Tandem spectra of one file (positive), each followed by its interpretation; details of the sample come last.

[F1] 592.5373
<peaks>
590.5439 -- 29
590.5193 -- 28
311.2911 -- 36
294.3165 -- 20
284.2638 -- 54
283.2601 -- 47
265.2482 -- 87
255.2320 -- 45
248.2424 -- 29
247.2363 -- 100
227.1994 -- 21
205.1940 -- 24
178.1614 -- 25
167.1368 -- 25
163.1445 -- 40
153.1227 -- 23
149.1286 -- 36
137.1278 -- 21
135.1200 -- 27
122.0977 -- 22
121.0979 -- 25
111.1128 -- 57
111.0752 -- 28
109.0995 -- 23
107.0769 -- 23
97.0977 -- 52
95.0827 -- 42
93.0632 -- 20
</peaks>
Ion formula C38H71O4+; adduct and structure open. What was isolated is the M+1 isotope of that ion. tR 12.0 min.

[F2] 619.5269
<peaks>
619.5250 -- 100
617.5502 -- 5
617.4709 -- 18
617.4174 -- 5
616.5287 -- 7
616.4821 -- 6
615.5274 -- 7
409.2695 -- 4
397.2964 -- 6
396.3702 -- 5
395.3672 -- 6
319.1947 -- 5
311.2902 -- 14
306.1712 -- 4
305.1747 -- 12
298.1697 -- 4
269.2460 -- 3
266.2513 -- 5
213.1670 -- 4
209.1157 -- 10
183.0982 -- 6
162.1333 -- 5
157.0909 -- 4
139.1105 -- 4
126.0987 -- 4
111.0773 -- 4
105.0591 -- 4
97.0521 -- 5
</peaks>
Ion formula probably C37H72NaO5+. This ion alone may not settle the call. tR 12.0 min.

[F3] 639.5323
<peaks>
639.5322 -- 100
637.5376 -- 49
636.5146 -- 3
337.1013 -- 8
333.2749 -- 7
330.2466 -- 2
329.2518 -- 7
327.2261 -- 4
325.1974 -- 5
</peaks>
Ion formula probably C40H72NaO4+. A better scan would help confirm this. tR 12.1 min.

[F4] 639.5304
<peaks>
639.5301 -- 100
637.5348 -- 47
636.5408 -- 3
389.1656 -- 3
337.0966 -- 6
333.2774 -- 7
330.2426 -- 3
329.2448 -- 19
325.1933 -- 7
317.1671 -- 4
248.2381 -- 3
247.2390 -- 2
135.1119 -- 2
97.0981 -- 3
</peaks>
Ion formula probably C40H72NaO4+. tR 12.1 min.

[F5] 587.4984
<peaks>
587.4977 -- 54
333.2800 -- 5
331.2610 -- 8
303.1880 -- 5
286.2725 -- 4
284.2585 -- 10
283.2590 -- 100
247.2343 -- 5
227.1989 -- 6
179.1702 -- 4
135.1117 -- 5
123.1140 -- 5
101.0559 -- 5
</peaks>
Ion formula probably C36H68NaO4+. A better scan would help confirm this. Much of the strong signal is not assigned to this ion. tR 12.1 min.

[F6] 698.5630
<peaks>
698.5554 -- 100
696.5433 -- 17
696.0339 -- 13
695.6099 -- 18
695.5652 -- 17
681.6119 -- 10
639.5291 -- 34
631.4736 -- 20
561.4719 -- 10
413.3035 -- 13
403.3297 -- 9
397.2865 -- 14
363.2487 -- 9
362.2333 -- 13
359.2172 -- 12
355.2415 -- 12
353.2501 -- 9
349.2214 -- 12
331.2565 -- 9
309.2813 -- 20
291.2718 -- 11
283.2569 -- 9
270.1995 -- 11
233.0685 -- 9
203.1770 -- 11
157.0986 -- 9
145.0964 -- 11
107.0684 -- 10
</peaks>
Low-mass fragments fit 145.0964 C6H13N2O2+. tR 12.2 min.

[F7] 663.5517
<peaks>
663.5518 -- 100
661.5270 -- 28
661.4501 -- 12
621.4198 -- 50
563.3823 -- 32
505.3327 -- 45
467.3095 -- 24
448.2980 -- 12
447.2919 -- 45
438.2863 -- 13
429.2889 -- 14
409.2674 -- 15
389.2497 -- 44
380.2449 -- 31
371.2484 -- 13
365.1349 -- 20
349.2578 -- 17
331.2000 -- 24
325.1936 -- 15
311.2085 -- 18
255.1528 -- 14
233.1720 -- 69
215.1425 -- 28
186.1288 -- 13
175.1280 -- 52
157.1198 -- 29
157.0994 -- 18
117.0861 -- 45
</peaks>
Ion formula probably C41H75O6+. A better scan would help confirm this. Much of the strong signal is not assigned to this ion. tR 12.2 min.

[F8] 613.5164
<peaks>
613.5153 -- 100 (C38H70NaO4+ (precursor))
611.5048 -- 9
610.5013 -- 7
355.0862 -- 1
334.2816 -- 2
333.2745 -- 9 (C20H38NaO2+)
331.2611 -- 5
329.2419 -- 1
327.2283 -- 1 (C20H32NaO2+)
311.2915 -- 3
310.2778 -- 1
309.2772 -- 22 (C20H37O2+)
304.2329 -- 2
303.2267 -- 4
303.0247 -- 2
299.1530 -- 1
285.2753 -- 1
284.2767 -- 1
283.2620 -- 3 (C18H35O2+)
266.2543 -- 2
247.2588 -- 2
243.2056 -- 1
217.1975 -- 2
150.1352 -- 1
149.1257 -- 2
125.1058 -- 1
111.1133 -- 2
109.0974 -- 2
</peaks>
Ion C38H70NaO4+, likely [M+Na]+ of C38H70O4; structure open. This ion alone may not settle the call. tR 12.5 min.

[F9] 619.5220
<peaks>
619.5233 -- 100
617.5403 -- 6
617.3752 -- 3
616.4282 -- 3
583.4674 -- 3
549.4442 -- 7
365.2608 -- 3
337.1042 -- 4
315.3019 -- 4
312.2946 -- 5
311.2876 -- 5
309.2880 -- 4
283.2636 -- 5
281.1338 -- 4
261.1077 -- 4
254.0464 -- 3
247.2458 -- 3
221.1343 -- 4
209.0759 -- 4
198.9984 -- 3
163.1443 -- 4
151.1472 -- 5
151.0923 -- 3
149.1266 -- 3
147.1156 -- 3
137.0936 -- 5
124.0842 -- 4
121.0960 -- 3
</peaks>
Ion formula probably C37H72NaO5+. This ion alone may not settle the call. tR 12.6 min.

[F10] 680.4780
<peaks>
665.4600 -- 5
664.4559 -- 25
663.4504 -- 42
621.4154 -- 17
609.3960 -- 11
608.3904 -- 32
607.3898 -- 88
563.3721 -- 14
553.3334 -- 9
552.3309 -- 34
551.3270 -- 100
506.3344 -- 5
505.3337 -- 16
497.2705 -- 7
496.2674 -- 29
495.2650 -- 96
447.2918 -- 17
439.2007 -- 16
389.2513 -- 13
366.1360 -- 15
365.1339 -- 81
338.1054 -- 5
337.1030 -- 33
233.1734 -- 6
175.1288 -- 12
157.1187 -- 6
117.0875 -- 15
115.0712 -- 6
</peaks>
Ion formula probably C42H67NO4P+. A better scan would help confirm this. tR 12.6 min.

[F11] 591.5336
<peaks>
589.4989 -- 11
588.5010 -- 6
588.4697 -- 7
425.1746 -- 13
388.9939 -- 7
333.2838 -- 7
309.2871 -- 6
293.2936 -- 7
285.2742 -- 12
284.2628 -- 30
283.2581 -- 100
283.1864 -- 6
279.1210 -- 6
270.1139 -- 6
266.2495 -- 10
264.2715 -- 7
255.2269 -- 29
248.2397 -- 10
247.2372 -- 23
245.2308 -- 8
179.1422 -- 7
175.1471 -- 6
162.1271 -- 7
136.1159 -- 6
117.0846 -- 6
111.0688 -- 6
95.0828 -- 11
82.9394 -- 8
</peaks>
Ion formula probably C38H71O4+. Much of the strong signal is not assigned to this ion. tR 12.6 min.

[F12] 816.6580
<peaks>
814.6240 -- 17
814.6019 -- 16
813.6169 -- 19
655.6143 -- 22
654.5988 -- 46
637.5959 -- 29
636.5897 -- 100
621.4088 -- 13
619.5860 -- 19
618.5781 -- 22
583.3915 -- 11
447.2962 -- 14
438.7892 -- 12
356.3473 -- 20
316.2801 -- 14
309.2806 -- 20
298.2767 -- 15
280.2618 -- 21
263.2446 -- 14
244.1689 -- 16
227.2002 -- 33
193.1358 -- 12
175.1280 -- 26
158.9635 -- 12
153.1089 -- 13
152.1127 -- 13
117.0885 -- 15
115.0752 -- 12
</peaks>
Ion formula probably C46H90NO10+. A better scan would help confirm this. tR 12.6 min.

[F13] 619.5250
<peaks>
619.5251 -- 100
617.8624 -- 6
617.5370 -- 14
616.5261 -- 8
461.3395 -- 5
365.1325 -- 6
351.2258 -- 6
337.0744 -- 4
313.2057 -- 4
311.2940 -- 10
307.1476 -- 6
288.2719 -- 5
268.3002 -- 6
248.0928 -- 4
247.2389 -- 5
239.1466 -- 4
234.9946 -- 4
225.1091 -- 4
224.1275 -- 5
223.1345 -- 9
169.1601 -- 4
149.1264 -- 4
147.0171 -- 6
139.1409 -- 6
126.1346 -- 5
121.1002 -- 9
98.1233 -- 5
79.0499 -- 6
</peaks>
Ion formula probably C39H71O5+. A better scan would help confirm this. tR 12.6 min.

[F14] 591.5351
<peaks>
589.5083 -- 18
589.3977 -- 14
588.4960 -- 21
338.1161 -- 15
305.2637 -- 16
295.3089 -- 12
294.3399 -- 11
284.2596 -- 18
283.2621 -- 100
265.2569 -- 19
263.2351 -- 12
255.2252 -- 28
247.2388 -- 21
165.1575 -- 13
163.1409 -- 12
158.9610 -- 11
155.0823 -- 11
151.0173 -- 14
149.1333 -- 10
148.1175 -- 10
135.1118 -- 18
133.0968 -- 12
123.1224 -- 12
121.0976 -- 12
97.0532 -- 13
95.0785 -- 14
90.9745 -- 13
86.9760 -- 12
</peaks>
Ion formula C38H71O4+; adduct and structure open. A better scan would help confirm this. Much of the strong signal is not assigned to this ion. tR 12.6 min.

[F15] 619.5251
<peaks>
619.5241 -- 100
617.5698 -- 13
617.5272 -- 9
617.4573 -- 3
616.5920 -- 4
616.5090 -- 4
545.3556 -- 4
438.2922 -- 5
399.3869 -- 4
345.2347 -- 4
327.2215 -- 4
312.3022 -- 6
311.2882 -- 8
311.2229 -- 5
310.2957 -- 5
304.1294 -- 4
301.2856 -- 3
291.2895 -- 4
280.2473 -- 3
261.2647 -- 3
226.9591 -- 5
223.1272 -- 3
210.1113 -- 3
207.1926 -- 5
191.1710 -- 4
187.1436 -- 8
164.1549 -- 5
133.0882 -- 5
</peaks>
Ion formula probably C39H71O5+. A better scan would help confirm this. tR 12.6 min.

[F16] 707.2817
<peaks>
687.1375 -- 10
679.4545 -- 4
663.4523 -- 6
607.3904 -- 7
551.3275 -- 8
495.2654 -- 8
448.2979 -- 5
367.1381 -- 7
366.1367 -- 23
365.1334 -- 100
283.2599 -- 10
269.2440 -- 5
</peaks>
Ion formula probably C40H44NaO10+. tR 12.7 min.

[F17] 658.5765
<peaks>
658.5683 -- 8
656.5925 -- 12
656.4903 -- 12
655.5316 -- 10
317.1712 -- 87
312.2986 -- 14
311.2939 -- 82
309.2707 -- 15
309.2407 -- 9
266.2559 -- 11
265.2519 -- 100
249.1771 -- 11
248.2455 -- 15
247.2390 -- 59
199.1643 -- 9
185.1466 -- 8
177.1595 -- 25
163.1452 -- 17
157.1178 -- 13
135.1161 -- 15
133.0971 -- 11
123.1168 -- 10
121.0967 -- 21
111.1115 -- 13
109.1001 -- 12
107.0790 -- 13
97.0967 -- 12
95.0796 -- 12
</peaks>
Low-mass fragments fit 135.1161 C10H15+, 133.0971 C5H13N2O2+, 123.1168 C9H15+, 121.0967 C4H13N2O2+, 109.1001 C8H13+. tR 12.7 min.

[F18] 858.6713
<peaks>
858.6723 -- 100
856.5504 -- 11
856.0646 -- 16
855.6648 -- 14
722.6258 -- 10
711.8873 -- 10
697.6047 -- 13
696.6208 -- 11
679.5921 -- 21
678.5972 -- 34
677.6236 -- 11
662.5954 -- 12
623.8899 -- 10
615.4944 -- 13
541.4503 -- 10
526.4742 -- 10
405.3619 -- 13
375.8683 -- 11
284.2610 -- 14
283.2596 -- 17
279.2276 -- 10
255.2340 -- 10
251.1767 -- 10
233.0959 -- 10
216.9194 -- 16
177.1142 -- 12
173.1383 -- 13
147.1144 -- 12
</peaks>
Neutral losses: C6H10O5 to 696.6208. Low-mass fragments fit 173.1383 C7H17N4O+. tR 12.8 min.

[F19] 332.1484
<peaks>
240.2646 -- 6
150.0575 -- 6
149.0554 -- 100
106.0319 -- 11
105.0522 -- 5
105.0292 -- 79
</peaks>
Ion formula C18H22NO5+; adduct and structure open. A better scan would help confirm this. Much of the strong signal is not assigned to this ion. tR 12.8 min.

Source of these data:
Species: Homo sapiens
Mass spectrometer: maXis
Study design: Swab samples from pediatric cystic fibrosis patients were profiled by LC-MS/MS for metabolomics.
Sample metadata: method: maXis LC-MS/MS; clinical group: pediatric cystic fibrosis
Dataset: Pediatric CF samples
